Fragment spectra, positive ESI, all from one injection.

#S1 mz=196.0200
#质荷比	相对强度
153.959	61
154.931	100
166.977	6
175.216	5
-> Reads as inorganic or metal-containing ion. (p = 0.65). It comes off at 1056 s.

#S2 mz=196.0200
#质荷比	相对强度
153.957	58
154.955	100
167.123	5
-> Reads as inorganic or metal-containing ion. (p = 0.65). It comes off at 1061 s.

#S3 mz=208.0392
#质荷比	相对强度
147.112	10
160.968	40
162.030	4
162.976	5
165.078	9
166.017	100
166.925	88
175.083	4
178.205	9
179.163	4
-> Reads as inorganic or metal-containing ion. (p = 0.80). It comes off at 1063 s.

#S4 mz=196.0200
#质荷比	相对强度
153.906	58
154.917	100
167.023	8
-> Reads as inorganic or metal-containing ion. (p = 0.80). It comes off at 1057 s.

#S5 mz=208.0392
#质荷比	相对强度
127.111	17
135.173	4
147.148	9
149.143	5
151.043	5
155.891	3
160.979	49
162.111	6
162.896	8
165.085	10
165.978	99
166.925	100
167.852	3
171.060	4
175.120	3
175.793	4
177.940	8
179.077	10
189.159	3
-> Reads as inorganic or metal-containing ion. This scan alone may not settle the call. (p = 0.77). It comes off at 1054 s.

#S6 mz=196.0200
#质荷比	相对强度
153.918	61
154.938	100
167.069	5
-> Reads as inorganic or metal-containing ion. This scan alone may not settle the call. (p = 0.78). It comes off at 1058 s.

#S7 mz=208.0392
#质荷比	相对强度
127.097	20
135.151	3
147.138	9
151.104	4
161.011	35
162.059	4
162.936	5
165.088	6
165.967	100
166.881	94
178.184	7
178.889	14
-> Reads as inorganic or metal-containing ion. This scan alone may not settle the call. (p = 0.78). It comes off at 1055 s.

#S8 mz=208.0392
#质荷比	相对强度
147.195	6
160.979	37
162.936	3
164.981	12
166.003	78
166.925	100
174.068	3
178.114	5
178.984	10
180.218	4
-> Reads as inorganic or metal-containing ion. This scan alone may not settle the call. (p = 0.69). It comes off at 1064 s.

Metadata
Source: Thalassiosira pseudonana
MS platform: Thermo Scientific LTQ FT Ultra
Preparation in this study: Extracts reconstituted in 90:10 water:acetonitrile; reverse-phase Synergi Fusion-RP column; LTQ FT Ultra, ESI positive, m/z 100-1000.
Method: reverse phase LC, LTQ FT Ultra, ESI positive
Extract: 90:10 water:acetonitrile
Dataset: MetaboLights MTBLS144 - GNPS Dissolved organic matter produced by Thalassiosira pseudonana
Tags: Thalassiosira pseudonana
Repository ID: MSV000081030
